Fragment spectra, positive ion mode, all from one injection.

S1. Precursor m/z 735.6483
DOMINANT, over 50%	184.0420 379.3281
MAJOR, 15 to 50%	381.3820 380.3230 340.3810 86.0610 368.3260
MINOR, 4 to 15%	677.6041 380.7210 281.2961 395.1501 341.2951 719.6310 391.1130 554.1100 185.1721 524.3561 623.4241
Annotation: Ion formula probably C44H88NaO6+. This ion alone may not settle the call. Some main peaks are unassigned, so the spectrum may be mixed. Retention 1090 s.

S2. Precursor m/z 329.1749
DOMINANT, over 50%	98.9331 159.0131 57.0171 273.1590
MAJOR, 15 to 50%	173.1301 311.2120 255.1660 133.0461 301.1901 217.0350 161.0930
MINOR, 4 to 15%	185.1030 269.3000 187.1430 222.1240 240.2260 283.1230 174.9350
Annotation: No annotation. Retention 1090 s.

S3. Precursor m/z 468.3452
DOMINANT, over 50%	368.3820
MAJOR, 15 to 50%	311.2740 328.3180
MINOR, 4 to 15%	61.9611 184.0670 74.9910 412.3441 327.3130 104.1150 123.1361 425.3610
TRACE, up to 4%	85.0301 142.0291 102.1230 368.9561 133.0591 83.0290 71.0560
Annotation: Ion formula probably C23H51NO6P+. Retention 1089 s.

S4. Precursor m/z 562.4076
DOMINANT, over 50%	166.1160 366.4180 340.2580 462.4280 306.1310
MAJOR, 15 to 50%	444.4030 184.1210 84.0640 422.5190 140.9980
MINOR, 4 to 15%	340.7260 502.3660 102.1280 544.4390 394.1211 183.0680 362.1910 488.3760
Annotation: Likely formula C31H57NO6 ([M+Na]+, ion C31H57NNaO6+). Likely class: Fatty Acyls. A better scan would help confirm this. Estimated probability 0.86. Retention 1080 s.
Chance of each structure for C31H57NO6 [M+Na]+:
  CCCCCCCCCCCCCCCC(=O)OCCN1C(C)(C)CC(OC(=O)CCC(=O)O)CC1(C)C (in silico) (15%)
  none of these (85%)
Peak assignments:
  444.4030 C26H54NO4+
  306.1310 C14H21NNaO5+
  102.1280 C6H16N+

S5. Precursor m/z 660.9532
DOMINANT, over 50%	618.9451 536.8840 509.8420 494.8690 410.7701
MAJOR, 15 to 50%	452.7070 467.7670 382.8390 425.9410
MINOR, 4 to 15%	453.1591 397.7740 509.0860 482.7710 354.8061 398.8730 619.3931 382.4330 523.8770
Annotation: Reads as inorganic or metal-containing ion. Estimated probability 0.65. Retention 1096 s.

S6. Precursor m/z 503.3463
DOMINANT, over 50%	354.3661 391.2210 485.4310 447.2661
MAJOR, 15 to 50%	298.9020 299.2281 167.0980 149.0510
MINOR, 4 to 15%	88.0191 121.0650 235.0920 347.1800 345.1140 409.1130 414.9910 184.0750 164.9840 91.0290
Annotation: Unassigned. Retention 1095 s.

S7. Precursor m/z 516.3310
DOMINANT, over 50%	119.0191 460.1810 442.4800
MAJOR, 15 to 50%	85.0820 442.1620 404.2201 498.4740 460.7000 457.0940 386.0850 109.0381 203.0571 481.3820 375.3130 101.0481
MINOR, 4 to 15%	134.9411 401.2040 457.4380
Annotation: No annotation. Retention 1096 s.

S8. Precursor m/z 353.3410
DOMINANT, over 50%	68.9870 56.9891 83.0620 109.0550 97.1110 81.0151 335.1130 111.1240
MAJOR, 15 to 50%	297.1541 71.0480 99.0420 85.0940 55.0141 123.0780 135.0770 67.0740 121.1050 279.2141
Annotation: Unassigned. Retention 1077 s.

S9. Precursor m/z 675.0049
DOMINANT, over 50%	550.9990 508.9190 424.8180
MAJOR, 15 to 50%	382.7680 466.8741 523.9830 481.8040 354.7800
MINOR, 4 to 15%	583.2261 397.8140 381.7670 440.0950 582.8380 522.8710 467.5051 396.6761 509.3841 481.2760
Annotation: Reads as inorganic or metal-containing ion. Estimated probability 0.65. Retention 1091 s.

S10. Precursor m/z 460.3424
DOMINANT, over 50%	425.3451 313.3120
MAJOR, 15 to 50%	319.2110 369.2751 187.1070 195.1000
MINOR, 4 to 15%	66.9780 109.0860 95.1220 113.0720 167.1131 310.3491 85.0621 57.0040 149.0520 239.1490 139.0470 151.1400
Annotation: Ion formula probably C28H46NO4+. Some main peaks are unassigned, so the spectrum may be mixed. Retention 1069 s.

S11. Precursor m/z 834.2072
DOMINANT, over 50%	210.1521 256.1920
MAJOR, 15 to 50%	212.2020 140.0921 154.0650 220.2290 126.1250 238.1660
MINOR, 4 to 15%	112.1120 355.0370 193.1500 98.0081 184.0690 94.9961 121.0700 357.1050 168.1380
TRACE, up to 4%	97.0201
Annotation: No annotation. Retention 1068 s.

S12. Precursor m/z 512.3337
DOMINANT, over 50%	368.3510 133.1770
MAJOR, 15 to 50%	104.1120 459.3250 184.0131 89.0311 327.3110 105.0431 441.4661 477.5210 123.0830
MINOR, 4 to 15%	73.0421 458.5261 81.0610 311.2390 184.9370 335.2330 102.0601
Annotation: Unknown. Retention 1095 s.

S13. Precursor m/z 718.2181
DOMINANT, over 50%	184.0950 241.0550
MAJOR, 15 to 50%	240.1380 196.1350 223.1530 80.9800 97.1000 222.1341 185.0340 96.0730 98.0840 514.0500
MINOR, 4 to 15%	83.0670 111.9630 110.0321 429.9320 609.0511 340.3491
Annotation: Unknown. Retention 1076 s.

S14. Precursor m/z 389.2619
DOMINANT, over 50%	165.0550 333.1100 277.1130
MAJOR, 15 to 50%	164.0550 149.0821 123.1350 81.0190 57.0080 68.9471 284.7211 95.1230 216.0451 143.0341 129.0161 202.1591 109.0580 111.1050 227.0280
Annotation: Unassigned. Retention 1081 s.

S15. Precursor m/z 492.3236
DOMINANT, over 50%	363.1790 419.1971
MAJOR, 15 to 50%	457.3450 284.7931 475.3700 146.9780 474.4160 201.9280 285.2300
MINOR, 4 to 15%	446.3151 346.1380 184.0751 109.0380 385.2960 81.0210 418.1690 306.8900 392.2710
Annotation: No confident match or formula. Retention 1071 s.

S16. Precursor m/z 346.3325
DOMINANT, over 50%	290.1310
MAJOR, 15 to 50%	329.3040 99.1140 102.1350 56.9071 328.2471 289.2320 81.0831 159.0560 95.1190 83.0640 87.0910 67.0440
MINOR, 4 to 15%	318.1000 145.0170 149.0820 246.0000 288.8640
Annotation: Mass differences fit NH3 to 329.3040. Retention 1095 s.

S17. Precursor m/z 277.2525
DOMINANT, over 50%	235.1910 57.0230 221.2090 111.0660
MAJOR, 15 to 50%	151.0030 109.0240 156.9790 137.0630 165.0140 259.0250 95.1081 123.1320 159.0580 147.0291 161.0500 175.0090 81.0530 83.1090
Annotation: Unassigned. Retention 1071 s.

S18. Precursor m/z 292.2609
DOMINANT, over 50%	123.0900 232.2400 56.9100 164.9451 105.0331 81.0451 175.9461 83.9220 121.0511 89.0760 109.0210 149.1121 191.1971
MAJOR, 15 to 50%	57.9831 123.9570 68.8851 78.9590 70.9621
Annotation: Mass differences fit C2H4O2 to 232.2400. Retention 1099 s.

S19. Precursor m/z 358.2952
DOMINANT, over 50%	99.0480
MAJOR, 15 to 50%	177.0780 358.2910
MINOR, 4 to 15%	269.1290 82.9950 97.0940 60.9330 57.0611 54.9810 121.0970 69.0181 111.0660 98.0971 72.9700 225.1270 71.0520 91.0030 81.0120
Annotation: Ion formula probably C20H40NO4+. Some main peaks are unassigned, so the spectrum may be mixed. Retention 1091 s.

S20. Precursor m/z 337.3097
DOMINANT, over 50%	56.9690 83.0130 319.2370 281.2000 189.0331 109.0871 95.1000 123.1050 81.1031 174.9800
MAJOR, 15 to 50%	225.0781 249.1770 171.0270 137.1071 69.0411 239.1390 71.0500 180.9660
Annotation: No annotation. Retention 1078 s.

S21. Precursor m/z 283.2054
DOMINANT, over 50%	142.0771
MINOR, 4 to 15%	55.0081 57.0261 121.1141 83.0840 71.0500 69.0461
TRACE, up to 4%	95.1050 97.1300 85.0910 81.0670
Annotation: Candidate ion formulas, none certain: C20H27O+ (score 0.08, explains 23%). Retention 1083 s.

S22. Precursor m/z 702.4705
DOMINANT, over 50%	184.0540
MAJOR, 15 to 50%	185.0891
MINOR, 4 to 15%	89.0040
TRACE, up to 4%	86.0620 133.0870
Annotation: Ion formula probably C37H69NO9P+. A better scan would help confirm this. Some main peaks are unassigned, so the spectrum may be mixed. Retention 1072 s.

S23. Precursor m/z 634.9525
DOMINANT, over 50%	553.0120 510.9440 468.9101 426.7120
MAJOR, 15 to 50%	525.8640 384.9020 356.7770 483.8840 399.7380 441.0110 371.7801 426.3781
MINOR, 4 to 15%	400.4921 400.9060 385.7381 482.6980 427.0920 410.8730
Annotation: Reads as inorganic or metal-containing ion. Estimated probability 0.65. Retention 1081 s.

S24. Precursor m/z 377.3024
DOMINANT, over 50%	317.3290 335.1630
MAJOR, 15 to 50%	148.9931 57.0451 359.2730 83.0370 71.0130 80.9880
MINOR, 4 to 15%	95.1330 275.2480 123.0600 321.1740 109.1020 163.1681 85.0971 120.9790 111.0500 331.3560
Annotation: Unassigned. Retention 1086 s.

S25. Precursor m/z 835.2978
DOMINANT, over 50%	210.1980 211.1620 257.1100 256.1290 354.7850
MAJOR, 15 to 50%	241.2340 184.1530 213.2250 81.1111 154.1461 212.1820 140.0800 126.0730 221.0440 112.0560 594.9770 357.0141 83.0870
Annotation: No annotation. Retention 1067 s.

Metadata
Species: Homo sapiens
Mass spectrometer: Orbitrap Eclipse
This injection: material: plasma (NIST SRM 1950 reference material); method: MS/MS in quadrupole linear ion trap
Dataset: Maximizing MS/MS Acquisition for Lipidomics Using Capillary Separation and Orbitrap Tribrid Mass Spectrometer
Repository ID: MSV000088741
